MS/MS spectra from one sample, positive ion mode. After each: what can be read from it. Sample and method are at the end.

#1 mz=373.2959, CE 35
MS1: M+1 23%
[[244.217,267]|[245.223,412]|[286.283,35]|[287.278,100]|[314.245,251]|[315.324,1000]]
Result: Tentative composition C22H37N4O+. A better scan would help confirm this. Much of the strong signal is not assigned to this ion. tR 17.5 min.

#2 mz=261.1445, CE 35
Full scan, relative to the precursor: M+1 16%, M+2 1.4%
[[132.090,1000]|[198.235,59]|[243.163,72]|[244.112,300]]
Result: C11H21N2O5+; most likely C11H20N2O5 as [M+H]+. No structure assigned. Likely class: Carboxylic acids and derivatives. A better scan would help confirm this. tR 17.5 min.
Possible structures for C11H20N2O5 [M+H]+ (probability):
- gamma-Glutamylleucine, CC(C)CC(NC(=O)CCC(N)C(=O)O)C(=O)O (10%)
- not listed (90%)

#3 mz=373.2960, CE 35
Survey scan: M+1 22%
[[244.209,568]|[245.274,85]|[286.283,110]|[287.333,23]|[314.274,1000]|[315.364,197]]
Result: Tentative composition C22H37N4O+. A better scan would help confirm this. tR 17.5 min.

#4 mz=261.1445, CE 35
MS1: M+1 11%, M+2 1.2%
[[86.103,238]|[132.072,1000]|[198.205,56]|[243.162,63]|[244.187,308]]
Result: Ion formula C11H21N2O5+; adduct and structure open. A better scan would help confirm this. Much of the strong signal is not assigned to this ion. tR 17.5 min.

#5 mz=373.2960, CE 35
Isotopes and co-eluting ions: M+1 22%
[[244.207,570] = C17H26N+|[245.207,407]|[286.304,102]|[287.300,102]|[314.263,804]|[315.278,1000] = C21H35N2+]
Result: Tentative composition C22H37N4O+. A better scan would help confirm this. tR 17.5 min.

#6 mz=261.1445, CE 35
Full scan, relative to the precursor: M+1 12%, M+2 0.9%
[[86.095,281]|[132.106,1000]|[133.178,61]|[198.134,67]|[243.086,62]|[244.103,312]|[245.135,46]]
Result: Ion formula C11H21N2O5+; adduct and structure open. A better scan would help confirm this. Much of the strong signal is not assigned to this ion. tR 17.5 min.

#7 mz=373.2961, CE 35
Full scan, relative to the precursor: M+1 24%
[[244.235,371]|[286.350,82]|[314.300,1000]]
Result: Tentative composition C22H37N4O+. A better scan would help confirm this. Much of the strong signal is not assigned to this ion. tR 17.5 min.

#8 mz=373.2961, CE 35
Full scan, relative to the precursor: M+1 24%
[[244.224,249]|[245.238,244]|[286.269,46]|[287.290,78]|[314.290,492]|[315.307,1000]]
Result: Tentative composition C22H37N4O+. A better scan would help confirm this. Much of the strong signal is not assigned to this ion. tR 17.5 min.

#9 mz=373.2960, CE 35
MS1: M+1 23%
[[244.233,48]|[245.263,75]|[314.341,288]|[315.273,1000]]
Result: Tentative composition C22H37N4O+. A better scan would help confirm this. Much of the strong signal is not assigned to this ion. tR 17.6 min.

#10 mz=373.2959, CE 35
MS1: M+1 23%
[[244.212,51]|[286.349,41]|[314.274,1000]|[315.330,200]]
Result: Tentative composition C22H37N4O+. A better scan would help confirm this. tR 17.6 min.

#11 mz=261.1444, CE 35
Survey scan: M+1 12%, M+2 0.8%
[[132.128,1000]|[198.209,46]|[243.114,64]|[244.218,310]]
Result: Ion formula C11H21N2O5+; adduct and structure open. A better scan would help confirm this. Much of the strong signal is not assigned to this ion. tR 17.6 min.

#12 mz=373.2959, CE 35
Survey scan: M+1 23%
[[287.344,31]|[314.343,609]|[315.278,1000] = C21H35N2+]
Result: Tentative composition C22H37N4O+. A better scan would help confirm this. tR 17.6 min.

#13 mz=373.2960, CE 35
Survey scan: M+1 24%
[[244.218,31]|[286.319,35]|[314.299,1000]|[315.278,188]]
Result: Tentative composition C22H37N4O+. A better scan would help confirm this. Much of the strong signal is not assigned to this ion. tR 17.6 min.

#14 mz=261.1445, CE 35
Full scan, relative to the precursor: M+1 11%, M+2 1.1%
[[132.101,1000] = C6H14NO2+|[198.221,60]|[243.168,65]|[244.176,305]]
Result: C11H21N2O5+; most likely C11H20N2O5 as [M+H]+. No structure assigned. Likely class: Carboxylic acids and derivatives. A better scan would help confirm this. tR 17.6 min.
Possible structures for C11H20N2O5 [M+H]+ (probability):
- gamma-Glutamylleucine, CC(C)CC(NC(=O)CCC(N)C(=O)O)C(=O)O (10%)
- not listed (90%)

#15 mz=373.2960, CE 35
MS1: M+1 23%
[[244.261,24]|[286.336,33]|[314.257,1000] = C20H32N3+|[315.298,205]]
Result: Tentative composition C22H37N4O+. A better scan would help confirm this. tR 17.6 min.

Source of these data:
Listed for the study as a whole: Physcomitrium patens, blank sample
Acquired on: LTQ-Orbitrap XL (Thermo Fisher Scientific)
Sample: strain: Gransden; tissue: gametophore; organism: Physcomitrium patens
Study: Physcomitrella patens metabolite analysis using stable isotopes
